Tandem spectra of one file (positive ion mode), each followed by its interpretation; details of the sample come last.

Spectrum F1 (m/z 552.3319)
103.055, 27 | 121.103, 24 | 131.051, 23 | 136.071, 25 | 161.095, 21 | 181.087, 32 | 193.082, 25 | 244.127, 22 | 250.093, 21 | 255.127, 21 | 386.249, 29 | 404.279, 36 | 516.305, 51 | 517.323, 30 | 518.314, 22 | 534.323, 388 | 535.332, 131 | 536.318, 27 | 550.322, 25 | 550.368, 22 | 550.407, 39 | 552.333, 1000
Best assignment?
Ion formula probably C33H46NO6+. A better scan would help confirm this. Confidence 0.81. Retention time: 5.2 min.
Peak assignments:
  103.055 C8H7+
  181.087 C10H13O3+
  386.249 C27H32NO+
  404.279 C24H38NO4+
  534.323 C33H44NO5+
  535.332 C33H45NO5+•
  552.333 C33H46NO6+ precursor

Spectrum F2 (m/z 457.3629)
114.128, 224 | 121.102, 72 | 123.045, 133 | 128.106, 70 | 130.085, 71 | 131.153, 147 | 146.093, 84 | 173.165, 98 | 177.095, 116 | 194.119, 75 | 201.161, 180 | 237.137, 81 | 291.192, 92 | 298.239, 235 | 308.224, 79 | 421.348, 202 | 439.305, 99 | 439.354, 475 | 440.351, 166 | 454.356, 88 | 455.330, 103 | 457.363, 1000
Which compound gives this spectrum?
Ion formula probably C25H49N2O5+. Confidence 0.56. Retention time: 4.6 min.
Peak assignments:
  114.128 C7H16N+
  121.102 C9H13+
  123.045 C7H7O2+
  173.165 C9H21N2O+
  194.119 C11H16NO2+
  201.161 C10H21N2O2+
  237.137 C13H19NO3+•
  291.192 C13H27N2O5+
  298.239 C17H32NO3+
  439.354 C25H47N2O4+
  457.363 C25H49N2O5+ precursor
Chance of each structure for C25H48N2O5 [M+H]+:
  CCCCCCCCCN1C(=O)N(CCCCCCCCC)C2C(O)C(O)C(O)C(O)C21 (0.19)
  CC(CCO)NCC(O)(CCCCCC1CCC(C2CCC(O)C(C)N2)CC1)CC(=O)O (0.07)
  none of these (0.74)

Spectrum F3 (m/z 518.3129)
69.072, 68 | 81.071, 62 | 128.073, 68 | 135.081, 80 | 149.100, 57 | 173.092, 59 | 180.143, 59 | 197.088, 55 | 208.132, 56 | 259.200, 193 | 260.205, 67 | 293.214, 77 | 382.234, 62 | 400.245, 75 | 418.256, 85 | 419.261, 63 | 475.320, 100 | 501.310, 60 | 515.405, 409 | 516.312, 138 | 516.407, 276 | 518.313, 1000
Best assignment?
Fragments with one fitting formula: 173.092 C7H13N2O3+, 81.071 C6H9+. No formula scored well. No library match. Retention time: 4.6 min.

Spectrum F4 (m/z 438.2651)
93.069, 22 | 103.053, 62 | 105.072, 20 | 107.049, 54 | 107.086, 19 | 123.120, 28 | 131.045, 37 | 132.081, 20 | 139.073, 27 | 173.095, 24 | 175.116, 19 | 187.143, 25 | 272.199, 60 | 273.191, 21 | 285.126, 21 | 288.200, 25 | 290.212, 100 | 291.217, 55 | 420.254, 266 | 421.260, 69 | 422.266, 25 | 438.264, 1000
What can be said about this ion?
Ion formula probably C27H36NO4+. A better scan would help confirm this. Confidence 0.79. Retention time: 5.0 min.
Peak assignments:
  93.069 C7H9+
  107.049 C7H7O+
  107.086 C8H11+
  132.081 C9H10N+
  290.212 C18H28NO2+
  420.254 C27H34NO3+
  438.264 C27H36NO4+ precursor

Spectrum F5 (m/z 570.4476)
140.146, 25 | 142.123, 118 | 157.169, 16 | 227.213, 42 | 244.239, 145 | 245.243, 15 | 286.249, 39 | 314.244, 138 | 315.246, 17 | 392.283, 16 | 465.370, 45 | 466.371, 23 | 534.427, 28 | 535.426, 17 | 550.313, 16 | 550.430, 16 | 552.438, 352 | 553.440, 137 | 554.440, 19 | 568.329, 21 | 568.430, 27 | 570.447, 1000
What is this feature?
Ion formula probably C31H60N3O6+. Confidence 0.51. Retention time: 4.7 min.
Peak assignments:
  142.123 C8H16NO+
  227.213 C13H27N2O+
  244.239 C13H30N3O+
  286.249 C15H32N3O2+
  314.244 C16H32N3O3+
  465.370 C27H49N2O4+
  534.427 C31H56N3O4+
  552.438 C31H58N3O5+
  570.447 C31H60N3O6+ precursor

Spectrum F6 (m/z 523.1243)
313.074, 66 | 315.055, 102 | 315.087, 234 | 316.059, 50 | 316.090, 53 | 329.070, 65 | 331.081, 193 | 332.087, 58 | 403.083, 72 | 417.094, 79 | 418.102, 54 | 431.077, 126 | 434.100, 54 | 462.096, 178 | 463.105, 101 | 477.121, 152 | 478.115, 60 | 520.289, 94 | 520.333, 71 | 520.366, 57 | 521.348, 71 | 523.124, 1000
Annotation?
Ion C27H23O11+, likely [M+H]+ of C27H22O11; structure open. A better scan would help confirm this. Confidence 0.86. Retention time: 5.0 min.
Peak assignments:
  313.074 C17H13O6+
  315.087 C17H15O6+
  331.081 C17H15O7+
  403.083 C23H15O7+
  431.077 C24H15O8+
  434.100 C24H18O8+•
  462.096 C25H18O9+•
  463.105 C25H19O9+
  477.121 C26H21O9+
  523.124 C27H23O11+ precursor

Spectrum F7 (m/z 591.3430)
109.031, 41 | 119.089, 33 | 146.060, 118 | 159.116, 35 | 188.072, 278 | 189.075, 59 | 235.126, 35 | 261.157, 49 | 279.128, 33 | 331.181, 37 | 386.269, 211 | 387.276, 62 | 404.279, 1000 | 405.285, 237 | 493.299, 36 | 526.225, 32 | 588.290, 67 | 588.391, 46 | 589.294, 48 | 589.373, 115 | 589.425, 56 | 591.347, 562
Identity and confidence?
Ion C35H47N2O6+, likely [M+H]+ of C35H46N2O6; structure open. Confidence 0.73. Retention time: 5.2 min.
Peak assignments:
  146.060 C9H8NO+
  188.072 C11H10NO2+
  386.269 C24H36NO3+
  387.276 C21H39O6+
  404.279 C24H38NO4+
  591.347 C35H47N2O6+ precursor

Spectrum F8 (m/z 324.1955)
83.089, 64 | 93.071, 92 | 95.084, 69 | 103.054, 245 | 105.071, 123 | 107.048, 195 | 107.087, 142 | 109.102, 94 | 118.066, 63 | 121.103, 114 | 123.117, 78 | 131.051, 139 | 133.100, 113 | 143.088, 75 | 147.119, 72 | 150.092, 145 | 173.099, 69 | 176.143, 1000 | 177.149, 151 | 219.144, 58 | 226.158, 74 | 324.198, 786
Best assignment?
Ion formula probably C21H26NO2+. Confidence 0.65. Retention time: 4.7 min.
Peak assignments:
  93.071 C7H9+
  103.054 C8H7+
  105.071 C8H9+
  107.087 C8H11+
  109.102 C8H13+
  118.066 C8H8N+
  123.117 C9H15+
  150.092 C9H12NO+
  176.143 C12H18N+
  324.198 C21H26NO2+ precursor

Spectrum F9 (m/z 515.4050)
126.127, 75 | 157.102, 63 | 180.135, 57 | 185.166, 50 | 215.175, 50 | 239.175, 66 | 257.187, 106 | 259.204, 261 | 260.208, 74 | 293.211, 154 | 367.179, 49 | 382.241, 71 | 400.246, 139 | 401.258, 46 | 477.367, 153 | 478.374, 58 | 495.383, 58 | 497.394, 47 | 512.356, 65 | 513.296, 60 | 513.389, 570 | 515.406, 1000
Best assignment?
Fragments with one fitting formula: 157.102 C12H13+. No formula scored well. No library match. Retention time: 4.6 min.

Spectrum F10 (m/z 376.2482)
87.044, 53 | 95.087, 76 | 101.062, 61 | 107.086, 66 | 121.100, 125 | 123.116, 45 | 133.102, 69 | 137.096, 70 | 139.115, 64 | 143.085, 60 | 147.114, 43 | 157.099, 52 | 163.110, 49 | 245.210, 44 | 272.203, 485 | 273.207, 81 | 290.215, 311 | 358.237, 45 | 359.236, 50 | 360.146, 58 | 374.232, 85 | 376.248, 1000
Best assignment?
Ion formula probably C22H34NO4+. Retention time: 4.4 min.

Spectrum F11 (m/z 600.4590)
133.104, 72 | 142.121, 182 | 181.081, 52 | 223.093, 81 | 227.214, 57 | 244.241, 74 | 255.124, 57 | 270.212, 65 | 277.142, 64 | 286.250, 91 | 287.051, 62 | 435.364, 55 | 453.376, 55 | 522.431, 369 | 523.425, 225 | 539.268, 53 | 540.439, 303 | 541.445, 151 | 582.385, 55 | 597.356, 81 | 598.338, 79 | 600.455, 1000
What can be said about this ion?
Neutral losses: C2H4O2 to 540.439. No formula scored well. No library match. Retention time: 5.2 min.

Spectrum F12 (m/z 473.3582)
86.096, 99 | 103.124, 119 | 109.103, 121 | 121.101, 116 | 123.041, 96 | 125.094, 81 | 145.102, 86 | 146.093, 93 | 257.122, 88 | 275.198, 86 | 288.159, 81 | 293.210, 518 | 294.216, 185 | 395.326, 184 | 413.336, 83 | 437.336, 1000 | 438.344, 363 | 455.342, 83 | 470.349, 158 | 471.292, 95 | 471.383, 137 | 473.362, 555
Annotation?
Ion formula probably C25H49N2O6+. Confidence 0.57. Retention time: 4.5 min.
Peak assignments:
  86.096 C5H12N+
  103.124 C5H15N2+
  121.101 C9H13+
  123.041 C2H7N2O4+
  145.102 C11H13+
  275.198 C13H27N2O4+
  395.326 C23H43N2O3+
  413.336 C23H45N2O4+
  437.336 C25H45N2O4+
  438.344 C25H46N2O4+•
  473.362 C25H49N2O6+ precursor

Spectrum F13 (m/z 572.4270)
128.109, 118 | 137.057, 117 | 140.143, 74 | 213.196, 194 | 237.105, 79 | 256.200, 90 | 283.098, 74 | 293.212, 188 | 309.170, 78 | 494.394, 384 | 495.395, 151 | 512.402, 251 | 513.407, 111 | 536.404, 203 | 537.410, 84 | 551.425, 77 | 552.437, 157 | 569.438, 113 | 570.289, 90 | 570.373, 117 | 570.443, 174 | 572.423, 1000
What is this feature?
Neutral losses: 2 H2O to 536.404. Fragments with one fitting formula: 140.143 C9H18N+. No formula scored well. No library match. Retention time: 4.6 min.

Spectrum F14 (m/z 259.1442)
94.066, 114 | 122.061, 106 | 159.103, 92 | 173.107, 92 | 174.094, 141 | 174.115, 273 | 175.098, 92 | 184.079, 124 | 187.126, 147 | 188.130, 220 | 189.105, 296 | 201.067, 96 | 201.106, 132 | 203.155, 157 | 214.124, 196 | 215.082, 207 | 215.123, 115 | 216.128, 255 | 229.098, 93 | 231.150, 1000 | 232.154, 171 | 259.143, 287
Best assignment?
Ion C15H19N2O2+, likely [M+H]+ of C15H18N2O2; structure open. Confidence 0.76. Retention time: 4.6 min.
Peak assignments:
  94.066 C6H8N+
  122.061 C7H8NO+
  173.107 C11H13N2+
  174.115 C11H14N2+•
  188.130 C12H16N2+•
  201.067 C11H9N2O2+
  203.155 C13H19N2+
  214.124 C14H16NO+
  215.082 C12H11N2O2+
  229.098 C13H13N2O2+
  231.150 C14H19N2O+
  259.143 C15H19N2O2+ precursor
Chance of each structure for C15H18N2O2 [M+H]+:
  CCC1=C(C)C(=O)NC1=Cc1[nH]c(C=O)c(C)c1C (0.14)
  none of these (0.86)

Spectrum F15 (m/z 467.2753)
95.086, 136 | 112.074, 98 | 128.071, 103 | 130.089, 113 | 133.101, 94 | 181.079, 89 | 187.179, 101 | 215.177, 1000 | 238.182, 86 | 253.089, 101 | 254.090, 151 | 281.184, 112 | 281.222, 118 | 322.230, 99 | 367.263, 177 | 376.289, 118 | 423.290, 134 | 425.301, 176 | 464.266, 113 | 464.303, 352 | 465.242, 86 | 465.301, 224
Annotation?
Fragments with one fitting formula: 133.101 C10H13+, 95.086 C7H11+. No formula scored well. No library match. Retention time: 4.6 min.

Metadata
Species: Ceratotherium simum simum
Acquired on: maXis
Study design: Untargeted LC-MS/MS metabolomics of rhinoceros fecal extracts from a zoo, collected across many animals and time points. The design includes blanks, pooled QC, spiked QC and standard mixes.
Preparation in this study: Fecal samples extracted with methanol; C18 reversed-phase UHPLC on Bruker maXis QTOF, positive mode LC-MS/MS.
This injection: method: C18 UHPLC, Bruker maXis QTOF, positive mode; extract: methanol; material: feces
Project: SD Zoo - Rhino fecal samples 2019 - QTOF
